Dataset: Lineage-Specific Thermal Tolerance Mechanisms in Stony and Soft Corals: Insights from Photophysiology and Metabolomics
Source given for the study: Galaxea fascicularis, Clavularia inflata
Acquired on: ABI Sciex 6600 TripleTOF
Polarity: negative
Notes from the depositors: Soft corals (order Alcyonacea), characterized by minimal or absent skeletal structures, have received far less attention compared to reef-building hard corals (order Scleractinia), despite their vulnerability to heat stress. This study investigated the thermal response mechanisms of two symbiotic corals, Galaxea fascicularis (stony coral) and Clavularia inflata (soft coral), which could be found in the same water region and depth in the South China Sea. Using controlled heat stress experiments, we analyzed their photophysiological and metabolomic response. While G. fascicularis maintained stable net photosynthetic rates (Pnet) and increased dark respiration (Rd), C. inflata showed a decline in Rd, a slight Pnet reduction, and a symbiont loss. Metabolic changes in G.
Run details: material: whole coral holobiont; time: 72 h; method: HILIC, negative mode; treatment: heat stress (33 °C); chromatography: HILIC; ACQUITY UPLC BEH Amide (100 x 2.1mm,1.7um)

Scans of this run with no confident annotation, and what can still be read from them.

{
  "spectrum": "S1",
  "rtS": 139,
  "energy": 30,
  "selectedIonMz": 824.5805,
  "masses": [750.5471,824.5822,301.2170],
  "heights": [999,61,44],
  "label": ["","C46H83NO9P- (precursor)","C20H29O2-"]
}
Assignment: A weak lead: PC O-36:5, C44H80NO7P, [M+CH3COO]-. Confidence 0.57.

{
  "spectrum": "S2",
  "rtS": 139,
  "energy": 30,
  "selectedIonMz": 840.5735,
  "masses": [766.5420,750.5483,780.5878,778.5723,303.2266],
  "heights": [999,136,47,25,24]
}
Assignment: Tentative composition C46H83NO10P-. Class: Glycerophospholipids. A better scan would help confirm this. Confidence 0.85.

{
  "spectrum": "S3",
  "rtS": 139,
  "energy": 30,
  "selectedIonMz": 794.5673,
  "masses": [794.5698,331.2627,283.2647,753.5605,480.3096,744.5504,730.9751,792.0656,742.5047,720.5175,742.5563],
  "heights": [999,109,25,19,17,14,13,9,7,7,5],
  "label": ["C45H81NO8P- (precursor)","C22H35O2-","C18H35O2-","","C23H47NO7P-","","","","","",""]
}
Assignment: Tentative composition C45H81NO8P-. Confidence 0.54.

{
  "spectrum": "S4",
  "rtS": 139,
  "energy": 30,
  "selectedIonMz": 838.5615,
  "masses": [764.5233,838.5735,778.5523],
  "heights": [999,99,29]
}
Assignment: Tentative composition C46H81NO10P-. Class: Glycerophospholipids. Confidence 0.82.

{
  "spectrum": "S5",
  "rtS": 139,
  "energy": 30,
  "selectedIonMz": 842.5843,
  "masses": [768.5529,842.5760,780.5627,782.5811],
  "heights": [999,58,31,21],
  "label": ["C43H79NO8P-","","",""]
}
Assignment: C46H85NO10P-; most likely C44H82NO8P as [M+CH3COO]-. No structure assigned. Class: Glycerophospholipids. Confidence 0.88.

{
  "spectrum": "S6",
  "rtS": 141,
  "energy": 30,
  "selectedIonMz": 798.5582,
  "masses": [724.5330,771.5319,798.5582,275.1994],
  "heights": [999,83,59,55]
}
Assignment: The ion is C44H81NO9P-.

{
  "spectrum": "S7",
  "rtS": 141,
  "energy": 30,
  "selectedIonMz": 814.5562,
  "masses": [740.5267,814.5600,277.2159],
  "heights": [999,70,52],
  "label": ["","C44H81NO10P- (precursor)","C18H29O2-"]
}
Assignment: C44H81NO10P-; most likely C42H78NO8P as [M+CH3COO]-. No structure assigned. Class: Glycerophospholipids. Confidence 0.76.

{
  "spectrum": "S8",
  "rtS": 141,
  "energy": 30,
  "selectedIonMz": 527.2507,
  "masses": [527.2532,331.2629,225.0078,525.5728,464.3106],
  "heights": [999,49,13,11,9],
  "label": ["C23H43O11S- (precursor)","C22H35O2-","C6H9O7S-","",""]
}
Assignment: A weak lead: SQMG 14:0, C23H44O11S, [M-H]-. Confidence 0.59.

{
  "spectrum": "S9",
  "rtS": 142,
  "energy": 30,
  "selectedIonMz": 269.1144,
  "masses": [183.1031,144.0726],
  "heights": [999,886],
  "label": ["C10H15O3-",""]
}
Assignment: Tentative composition C12H17N2O5-. This ion alone may not settle the call. Confidence 0.69.

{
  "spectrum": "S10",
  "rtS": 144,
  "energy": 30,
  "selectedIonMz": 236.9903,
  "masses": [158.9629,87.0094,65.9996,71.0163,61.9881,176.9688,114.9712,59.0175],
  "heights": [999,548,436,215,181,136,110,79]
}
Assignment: Likely inorganic or metal-containing ion. A better scan would help confirm this. Confidence 0.78. The spectrum may be mixed.

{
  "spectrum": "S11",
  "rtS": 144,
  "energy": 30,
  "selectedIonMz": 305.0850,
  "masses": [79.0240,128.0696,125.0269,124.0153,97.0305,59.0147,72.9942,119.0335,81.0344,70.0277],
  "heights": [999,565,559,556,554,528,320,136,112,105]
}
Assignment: Tentative composition C12H17O9-. A better scan would help confirm this.

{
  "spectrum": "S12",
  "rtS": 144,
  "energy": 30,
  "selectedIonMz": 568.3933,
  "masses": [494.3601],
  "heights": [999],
  "label": ["C25H53NO6P-"]
}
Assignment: C28H59NO8P-; most likely C26H56NO6P as [M+CH3COO]-. No structure assigned. Class: Glycerophospholipids. A better scan would help confirm this. Confidence 0.76.

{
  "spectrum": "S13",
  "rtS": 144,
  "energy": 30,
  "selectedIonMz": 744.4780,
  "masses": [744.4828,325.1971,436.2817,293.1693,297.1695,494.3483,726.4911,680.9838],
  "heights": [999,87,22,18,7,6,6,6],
  "label": ["C39H71NO10P- (precursor)","","C21H43NO6P-","","C16H25O5-","C28H48NO6-","",""]
}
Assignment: Tentatively CCCCCCCCCCCCCCC=COCC(COP(=O)(O)OCCN)OC(=O)CC=CCC1C(O)CC(O)C1C=CC(O)CCCCC or a related isomer (C39H72NO10P, [M-H]-). Class: Glycerophospholipids. Confidence 0.50.
Candidates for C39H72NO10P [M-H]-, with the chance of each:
  40% CCCCCCCCCCCCCCC=COCC(COP(=O)(O)OCCN)OC(=O)CC=CCC1C(O)CC(O)C1C=CC(O)CCCCC
  37% CCCCCCCCCCCCCCC=COC(COC(=O)CC=CCC1C(O)CC(O)C1C=CC(O)CCCCC)COP(=O)(O)OCCN
  23% something else

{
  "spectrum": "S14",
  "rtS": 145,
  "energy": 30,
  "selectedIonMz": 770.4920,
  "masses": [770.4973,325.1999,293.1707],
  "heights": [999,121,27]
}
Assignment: Tentative composition C41H73NO10P-. A better scan would help confirm this. Confidence 0.78.
Candidates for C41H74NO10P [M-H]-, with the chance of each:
  12% CCCCCCCCC=CCCCCCCC=COC(COC(=O)CC=CCC1C(O)CC(O)C1C=CC(O)CCCCC)COP(=O)(O)OCCN
  10% CCCCCCC=CCCCCCCCCC=COC(COC(=O)CC=CCC1C(O)CC(O)C1C=CC(O)CCCCC)COP(=O)(O)OCCN
  5% CCCCCCC=CCCCCCCCCC=COCC(COP(=O)(O)OCCN)OC(=O)CC=CCC1C(O)CC(O)C1C=CC(O)CCCCC
  4% CCCCCCCCC=CCCCCCCC=COCC(COP(=O)(O)OCCN)OC(=O)CC=CCC1C(O)CC(O)C1C=CC(O)CCCCC
  69% something else

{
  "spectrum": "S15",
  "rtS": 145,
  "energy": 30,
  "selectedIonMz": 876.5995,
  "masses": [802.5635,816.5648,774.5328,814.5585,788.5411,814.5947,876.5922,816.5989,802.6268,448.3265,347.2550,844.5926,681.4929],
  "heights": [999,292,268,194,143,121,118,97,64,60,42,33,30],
  "label": ["","","","C44H81NO10P-","C42H79NO10P-","C45H85NO9P-","C46H87NO12P- (precursor)","","","","","",""]
}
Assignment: A weak lead: PS 38:1, C44H84NO10P, [M+CH3COO]-. Confidence 0.53.

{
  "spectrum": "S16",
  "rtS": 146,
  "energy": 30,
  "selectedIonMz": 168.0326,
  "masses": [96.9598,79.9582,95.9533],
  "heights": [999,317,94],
  "label": ["HO4S-","",""]
}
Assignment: C4H10NO4S-; most likely C4H11NO4S as [M-H]-. No structure assigned. Class: Organic sulfuric acids and derivatives. Confidence 1.00.
Candidates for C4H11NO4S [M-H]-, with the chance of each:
  18% [2-(dimethylamino)ethoxy]sulfonic acid, CN(C)CCOS(=O)(=O)O
  7% 2-(ethylamino)ethyl hydrogen sulfate, CCNCCOS(=O)(=O)O
  3% (2-amino-2-methylpropyl) hydrogen sulfate, CC(C)(N)COS(=O)(=O)O
  72% something else
